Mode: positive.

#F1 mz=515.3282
peak_list = [(403.2031,999,"C23H32O4P+"),(459.2660,467,"C27H40O4P+ (loss of C4H8)"),(347.1406,163,"C19H24O4P+"),(515.3286,66,"precursor")]
-> Ion C31H48O4P+, likely [M+H]+ of C31H47O4P; structure open. It comes off at 2004 s.

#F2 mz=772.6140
peak_list = [(133.0856,999,"C6H13O3+"),(177.1117,194,"C8H17O4+"),(117.0908,150,"C6H13O2+"),(97.1010,121,"C7H13+"),(184.0728,97),(111.1167,74,"C8H15+"),(131.0699,49,"C6H11O3+")]
-> Tentatively CCCCCCCCCCCCCCCCCCOCCOCCOCCOCCOCCOCCOCCOCCOCCOCCOCCO or a related isomer (C40H82O12, [M+NH4]+). Likely class: Organooxygen compounds. It comes off at 2007 s.
Ranked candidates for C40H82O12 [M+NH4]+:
0.60 CCCCCCCCCCCCCCCCCCOCCOCCOCCOCCOCCOCCOCCOCCOCCOCCOCCO
0.40 none of these

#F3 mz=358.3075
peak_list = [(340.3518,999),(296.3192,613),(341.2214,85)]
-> The ion is C22H41NNaO+. Another ion of the same compound would help confirm this. Much of the strong signal is not assigned to this ion. It comes off at 2031 s.

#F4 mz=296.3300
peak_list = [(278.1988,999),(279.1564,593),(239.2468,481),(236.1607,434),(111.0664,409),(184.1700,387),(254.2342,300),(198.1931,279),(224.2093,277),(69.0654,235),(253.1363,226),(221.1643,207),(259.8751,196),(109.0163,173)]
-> Unknown. It comes off at 2033 s.

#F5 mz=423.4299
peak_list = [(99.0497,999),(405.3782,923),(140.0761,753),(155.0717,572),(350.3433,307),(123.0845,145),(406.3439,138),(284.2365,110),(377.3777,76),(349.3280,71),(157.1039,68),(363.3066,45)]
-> Ion formula probably C27H55N2O+. This scan alone may not settle the call. Much of the strong signal is not assigned to this ion. It comes off at 2037 s.

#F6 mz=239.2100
peak_list = [(239.2113,999,"precursor"),(182.1536,363,"C11H20NO+ (loss of C3H7N)"),(222.1847,136,"C14H24NO+ (loss of NH3)"),(196.1692,119,"C12H22NO+ (loss of C2H5N)"),(221.2009,98,"C14H25N2+ (loss of H2O)"),(124.1118,75,"C8H14N+"),(138.1275,65,"C9H16N+"),(164.1431,62,"C11H18N+ (loss of C3H9NO)"),(139.1114,60,"C9H15O+"),(98.0963,46,"C6H12N+"),(125.0958,44,"C8H13O+"),(178.1588,30,"C12H20N+ (loss of C2H7NO)"),(126.1274,20,"C8H16N+"),(127.1308,16)]
-> Ion C14H27N2O+, likely [M+H]+ of C14H26N2O; structure open. It comes off at 2037 s.

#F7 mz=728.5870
peak_list = [(133.0856,999),(177.1118,268),(117.0909,127,"C6H13O2+"),(97.1011,94,"C7H13+"),(111.1167,71,"C8H15+"),(131.0701,43,"C6H11O3+")]
-> Tentatively CCCCCCCCCCCCCCCCCCOCCOCCOCCOCCOCCOCCOCCOCCOCCOCCO or a related isomer (C38H78O11, [M+NH4]+). Likely class: Organooxygen compounds. It comes off at 2044 s.
Ranked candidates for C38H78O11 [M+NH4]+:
0.51 CCCCCCCCCCCCCCCCCCOCCOCCOCCOCCOCCOCCOCCOCCOCCOCCO
0.49 none of these

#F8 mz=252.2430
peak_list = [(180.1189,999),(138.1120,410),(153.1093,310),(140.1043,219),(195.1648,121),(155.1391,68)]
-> The ion is C15H30N3+. This scan alone may not settle the call. Much of the strong signal is not assigned to this ion. It comes off at 2048 s.

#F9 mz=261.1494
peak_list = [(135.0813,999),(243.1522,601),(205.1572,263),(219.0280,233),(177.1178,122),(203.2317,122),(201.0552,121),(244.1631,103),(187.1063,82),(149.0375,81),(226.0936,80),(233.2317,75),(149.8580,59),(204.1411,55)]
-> The ion is C16H21O3+. This scan alone may not settle the call. Much of the strong signal is not assigned to this ion. It comes off at 2054 s.

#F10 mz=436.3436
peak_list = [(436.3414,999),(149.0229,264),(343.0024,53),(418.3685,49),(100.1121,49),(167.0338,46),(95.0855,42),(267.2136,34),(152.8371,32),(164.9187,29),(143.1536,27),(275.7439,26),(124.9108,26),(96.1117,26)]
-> Low-mass fragments fit 143.1536 C8H19N2+, 100.1121 C6H14N+, 95.0855 C7H11+. It comes off at 2054 s.

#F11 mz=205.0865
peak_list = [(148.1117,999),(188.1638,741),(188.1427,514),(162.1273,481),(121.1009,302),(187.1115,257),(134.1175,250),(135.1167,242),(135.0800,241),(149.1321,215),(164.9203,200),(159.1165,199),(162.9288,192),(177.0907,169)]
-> The ion is C12H13O3+. May be an in-source fragment. It comes off at 2057 s.

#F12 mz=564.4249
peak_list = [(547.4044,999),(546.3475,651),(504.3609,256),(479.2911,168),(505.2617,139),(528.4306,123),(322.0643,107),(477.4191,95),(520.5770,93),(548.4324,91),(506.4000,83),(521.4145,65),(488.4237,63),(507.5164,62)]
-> Ion formula probably C33H58NO6+. It comes off at 2066 s.

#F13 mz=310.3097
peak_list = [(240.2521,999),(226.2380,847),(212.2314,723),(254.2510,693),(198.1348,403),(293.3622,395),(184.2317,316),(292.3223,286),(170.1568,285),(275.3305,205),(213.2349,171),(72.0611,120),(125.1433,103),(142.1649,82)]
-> Ion formula probably C20H40NO+. This scan alone may not settle the call. Much of the strong signal is not assigned to this ion. It comes off at 2071 s.

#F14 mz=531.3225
peak_list = [(419.1976,999,"C23H32O5P+"),(475.2599,341,"C27H40O5P+ (loss of C4H8)"),(363.1643,268),(307.1088,49,"C16H20O4P+"),(213.0306,44,"C9H10O4P+")]
-> Ion formula probably C31H48O5P+. It comes off at 2071 s.

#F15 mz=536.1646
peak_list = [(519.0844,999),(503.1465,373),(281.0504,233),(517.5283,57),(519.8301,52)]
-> Likely siloxane background ion. This scan alone may not settle the call. It comes off at 2073 s.

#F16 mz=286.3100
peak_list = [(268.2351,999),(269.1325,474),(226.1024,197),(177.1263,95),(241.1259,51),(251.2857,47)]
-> Ion formula probably C18H40NO+. Much of the strong signal is not assigned to this ion. It comes off at 2076 s.

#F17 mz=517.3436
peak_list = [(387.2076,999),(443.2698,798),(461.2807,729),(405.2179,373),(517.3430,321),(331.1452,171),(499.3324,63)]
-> Mass differences fit C4H8 to 461.2807. Candidate ion formulas, none certain: C31H50O4P+ (100% of fragment height); C33H45N2O3+ (100% of fragment height). If right, neutral C31H49O4P, [M+H]+. Under C31H50O4P+: fragments: 499.3324 C31H48O3P+, 461.2807 C27H42O4P+, 443.2698 C27H40O3P+, 405.2179 C23H34O4P+, 387.2076 C23H32O3P+, 331.1452 C19H24O3P+. It comes off at 2077 s.

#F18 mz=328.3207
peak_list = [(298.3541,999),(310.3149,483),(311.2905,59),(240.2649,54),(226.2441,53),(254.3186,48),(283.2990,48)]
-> The ion is C20H42NO2+. It comes off at 2081 s.

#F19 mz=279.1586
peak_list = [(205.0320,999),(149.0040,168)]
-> Ion formula probably C16H23O4+. Another ion of the same compound would help confirm this. Much of the strong signal is not assigned to this ion. It comes off at 2086 s.

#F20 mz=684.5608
peak_list = [(133.0856,999),(177.1118,284),(359.0278,107),(117.0909,102,"C6H13O2+"),(97.1011,97,"C7H13+"),(111.1167,66,"C8H15+"),(355.0695,57),(341.0173,45)]
-> Tentatively CCCCCCCCCCCCCCCCCCOCCOCCOCCOCCOCCOCCOCCOCCOCCO or a related isomer (C36H74O10, [M+NH4]+). Likely class: Organooxygen compounds. It comes off at 2086 s.
Ranked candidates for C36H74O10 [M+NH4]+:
0.62 CCCCCCCCCCCCCCCCCCOCCOCCOCCOCCOCCOCCOCCOCCOCCO
0.38 none of these

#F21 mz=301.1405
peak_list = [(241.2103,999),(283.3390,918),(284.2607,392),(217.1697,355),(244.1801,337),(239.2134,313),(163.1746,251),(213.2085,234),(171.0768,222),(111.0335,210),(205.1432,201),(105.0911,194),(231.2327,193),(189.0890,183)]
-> Ion formula probably C16H22NaO4+. It comes off at 2090 s.

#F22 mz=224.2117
peak_list = [(165.0542,999),(182.1534,800),(167.1538,654,"C10H19N2+ (loss of C3H7N)"),(164.1429,648,"C11H18N+ (loss of C2H8N2)"),(125.1070,409,"C7H13N2+ (loss of C6H13N)"),(121.0645,372),(93.0697,301,"C7H9+"),(207.1852,272,"C13H23N2+ (loss of NH3)"),(206.1167,252),(164.1063,251),(165.1383,228,"C10H17N2+ (loss of C3H9N)"),(100.1117,222,"C6H14N+"),(181.1693,210,"C11H21N2+ (loss of C2H5N)"),(206.1530,167)]
-> Ion C13H26N3+, likely [M+H]+ of C13H25N3; structure open. It comes off at 2099 s.
Ranked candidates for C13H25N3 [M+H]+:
0.11 CC(C)C1N2CC3(C)CN1CC(C)(C2)C3N
0.89 none of these

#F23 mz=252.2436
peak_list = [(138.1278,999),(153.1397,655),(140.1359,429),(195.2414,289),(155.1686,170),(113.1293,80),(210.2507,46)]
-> The ion is C15H30N3+. This scan alone may not settle the call. It comes off at 2117 s.

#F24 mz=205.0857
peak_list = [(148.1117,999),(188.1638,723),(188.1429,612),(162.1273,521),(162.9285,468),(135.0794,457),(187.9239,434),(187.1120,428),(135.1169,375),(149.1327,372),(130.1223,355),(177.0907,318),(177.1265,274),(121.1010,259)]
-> Ion formula probably C12H13O3+. This spectrum alone may not be enough to confirm it. It comes off at 2119 s.

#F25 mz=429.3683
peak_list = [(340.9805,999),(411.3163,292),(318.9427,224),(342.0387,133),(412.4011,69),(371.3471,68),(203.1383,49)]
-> Likely siloxane background ion. This scan alone may not settle the call. It comes off at 2122 s.

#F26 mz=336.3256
peak_list = [(336.3250,999,"precursor"),(319.2989,811,"C22H39O+ (loss of NH3)"),(301.2883,464,"C22H37+ (loss of H2O + NH3)"),(95.0854,177,"C7H11+"),(109.1010,157,"C8H13+"),(97.1010,128,"C7H13+"),(123.1165,125,"C9H15+"),(135.1165,88,"C10H15+"),(128.1067,85,"C7H14NO+"),(149.1322,82,"C11H17+"),(121.1010,80,"C9H13+"),(114.0911,78,"C6H12NO+"),(137.1321,76,"C10H17+"),(111.1167,74,"C8H15+")]
-> The ion is C22H42NO+. It comes off at 2122 s.

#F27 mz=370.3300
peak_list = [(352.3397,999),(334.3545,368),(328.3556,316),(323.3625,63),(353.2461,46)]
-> The ion is C22H44NO3+. This scan alone may not settle the call. Much of the strong signal is not assigned to this ion. It comes off at 2123 s.

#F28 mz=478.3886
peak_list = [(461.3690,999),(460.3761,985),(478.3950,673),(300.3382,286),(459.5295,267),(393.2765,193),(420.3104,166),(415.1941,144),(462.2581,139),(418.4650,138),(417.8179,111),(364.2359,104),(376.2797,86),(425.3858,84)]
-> Ion formula probably C29H52NO4+. It comes off at 2128 s.

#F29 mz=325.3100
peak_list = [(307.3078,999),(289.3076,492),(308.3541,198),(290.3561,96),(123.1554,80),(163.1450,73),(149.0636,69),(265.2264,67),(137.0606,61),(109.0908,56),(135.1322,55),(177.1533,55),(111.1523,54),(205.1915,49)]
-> The ion is C21H41O2+. This scan alone may not settle the call. Much of the strong signal is not assigned to this ion. It comes off at 2132 s.

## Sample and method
Organism or sample type: Homo sapiens
MS platform: LTQ Orbitrap Velos
Run details: treatment: icMERS-CoV infection; material: primary human airway epithelial cells; extract: MPLEx chloroform/methanol, organic phase; method: lipidomics, positive mode, LTQ Orbitrap Velos, HSS T3 column; time: 0 h
Title: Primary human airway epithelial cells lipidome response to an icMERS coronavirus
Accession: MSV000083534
